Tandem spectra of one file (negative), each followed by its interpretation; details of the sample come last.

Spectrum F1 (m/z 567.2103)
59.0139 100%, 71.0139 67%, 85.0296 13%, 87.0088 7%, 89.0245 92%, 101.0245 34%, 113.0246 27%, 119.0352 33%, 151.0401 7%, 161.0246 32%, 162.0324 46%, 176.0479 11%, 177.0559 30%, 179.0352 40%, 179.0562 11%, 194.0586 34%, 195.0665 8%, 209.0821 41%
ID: Tentatively Citrusin B, COc1cc(C(O)C(CO)Oc2c(OC)cc(C=CCO)cc2OC)ccc1OC1OC(CO)C(O)C(O)C1O or a related isomer (C27H36O13, [M-H]-). Confidence 0.50. Collision energy 27.5.
Peaks:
  59.0139 = C2H3O2-
  71.0139 = C3H3O2-
  85.0296 = C4H5O2-
  87.0088 = C3H3O3-
  89.0245 = C3H5O3-
  101.0245 = C4H5O3-
  113.0246 = C5H5O3-
  119.0352 = C4H7O4-
  151.0401 = C8H7O3-
  161.0246 = C9H5O3-
  162.0324 = C9H6O3-•
  176.0479 = C10H8O3-•
  177.0559 = C10H9O3-
  179.0352 = C9H7O4-
  179.0562 = C6H11O6-
  194.0586 = C10H10O4-•
  195.0665 = C10H11O4-
  209.0821 = C11H13O4-

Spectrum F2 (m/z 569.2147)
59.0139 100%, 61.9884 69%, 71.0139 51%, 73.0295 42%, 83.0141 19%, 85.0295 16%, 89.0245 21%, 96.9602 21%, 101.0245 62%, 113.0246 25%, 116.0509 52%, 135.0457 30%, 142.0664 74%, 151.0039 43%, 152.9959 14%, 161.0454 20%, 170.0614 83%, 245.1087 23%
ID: Tentative formulas, best first: C29H33N2O10- (90% of fragment height). If C29H33N2O10-: peaks explained: 245.1087 C17H13N2-, 170.0614 C11H8NO-, 161.0454 C6H9O5-, 142.0664 C10H8N-, 135.0457 C8H7O2-, 116.0509 C8H6N-, 113.0246 C5H5O3-, 101.0245 C4H5O3-, 89.0245 C3H5O3-, 85.0295 C4H5O2-, 83.0141 C4H3O2-, 73.0295 C3H5O2-, 71.0139 C3H3O2-, 59.0139 C2H3O2-. Mass differences fit C12H20O10 to 245.1087. Collision energy 27.5.

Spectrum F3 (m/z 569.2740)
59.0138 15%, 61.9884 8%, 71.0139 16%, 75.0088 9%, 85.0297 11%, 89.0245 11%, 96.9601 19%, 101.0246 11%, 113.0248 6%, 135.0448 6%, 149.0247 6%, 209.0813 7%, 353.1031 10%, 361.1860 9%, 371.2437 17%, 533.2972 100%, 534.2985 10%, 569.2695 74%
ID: Mass differences fit HCl to 533.2972. By mass alone: 113.0248 C5H5O3-, 101.0246 C4H5O3-, 89.0245 C3H5O3-, 85.0297 C4H5O2-, 75.0088 C2H3O3-, 71.0139 C3H3O2-, 59.0138 C2H3O2-. Collision energy 27.5.

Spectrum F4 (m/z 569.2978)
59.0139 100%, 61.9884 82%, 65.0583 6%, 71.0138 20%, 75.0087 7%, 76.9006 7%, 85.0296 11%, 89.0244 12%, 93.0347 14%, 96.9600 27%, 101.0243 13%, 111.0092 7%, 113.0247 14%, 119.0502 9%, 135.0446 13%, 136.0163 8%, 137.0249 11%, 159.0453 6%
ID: Ion formula probably C29H45O11-. Confidence 0.90. Collision energy 27.5.
Peaks:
  59.0139 = C2H3O2-
  71.0138 = C3H3O2-
  75.0087 = C2H3O3-
  85.0296 = C4H5O2-
  89.0244 = C3H5O3-
  93.0347 = C6H5O-
  101.0243 = C4H5O3-
  111.0092 = C5H3O3-
  113.0247 = C5H5O3-
  119.0502 = C8H7O-
  135.0446 = C8H7O2-
  137.0249 = C7H5O3-
  159.0453 = C10H7O2-

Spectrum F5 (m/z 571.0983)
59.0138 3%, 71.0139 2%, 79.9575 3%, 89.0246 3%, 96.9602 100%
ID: Tentative formulas, best first: C20H27O17S- (95% of fragment height). Collision energy 27.5.

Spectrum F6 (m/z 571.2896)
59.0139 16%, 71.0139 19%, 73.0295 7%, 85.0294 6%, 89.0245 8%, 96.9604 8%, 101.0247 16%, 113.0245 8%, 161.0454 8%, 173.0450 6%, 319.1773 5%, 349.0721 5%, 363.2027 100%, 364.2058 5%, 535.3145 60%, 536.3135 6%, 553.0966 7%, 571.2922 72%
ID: Mass differences fit HCl to 535.3145. By mass alone: 113.0245 C5H5O3-, 101.0247 C4H5O3-, 89.0245 C3H5O3-, 85.0294 C4H5O2-, 73.0295 C3H5O2-, 71.0139 C3H3O2-, 59.0139 C2H3O2-. Collision energy 27.5.

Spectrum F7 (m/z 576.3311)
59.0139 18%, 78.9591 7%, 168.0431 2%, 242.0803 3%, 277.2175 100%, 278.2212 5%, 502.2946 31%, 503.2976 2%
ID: Ion C28H51NO9P-, likely [M+CH3COO]- of C26H48NO7P; structure open. Likely class: Glycerophospholipids. Confidence 0.85. Collision energy 27.5.
Peaks:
  59.0139 = C2H3O2-
  78.9591 = O3P-
  277.2175 = C18H29O2-
  502.2946 = C25H45NO7P- loss of C3H6O2

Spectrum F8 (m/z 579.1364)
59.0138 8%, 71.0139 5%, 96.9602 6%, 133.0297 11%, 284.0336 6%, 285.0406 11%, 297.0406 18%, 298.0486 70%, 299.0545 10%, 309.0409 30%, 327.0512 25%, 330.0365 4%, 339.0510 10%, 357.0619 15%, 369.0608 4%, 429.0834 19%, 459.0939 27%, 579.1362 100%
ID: Tentatively O=c1cc(-c2ccc(O)c(O)c2)oc2cc(O)c(C3OC(CO)C(O)C(O)C3OC3OC(CO)C(O)C3O)c(O)c12 or a related isomer (C26H28O15, [M-H]-). Likely class: Flavonoids. Confidence 0.52. Collision energy 27.5.
Peaks:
  59.0138 = C2H3O2-
  71.0139 = C3H3O2-
  133.0297 = C8H5O2-
  285.0406 = C15H9O6-
  297.0406 = C16H9O6-
  298.0486 = C16H10O6-•
  309.0409 = C17H9O6-
  327.0512 = C17H11O7-
  339.0510 = C18H11O7-
  357.0619 = C18H13O8-
  429.0834 = C21H17O10-
  459.0939 = C22H19O11-
  579.1362 = C26H27O15- (precursor)

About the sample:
Source given for the study: Phyllostachys edulis
Instrument: Q Exactive
Study: Reference metabolome of Phyllostachys edulis, several tissues, redundant spectra removed
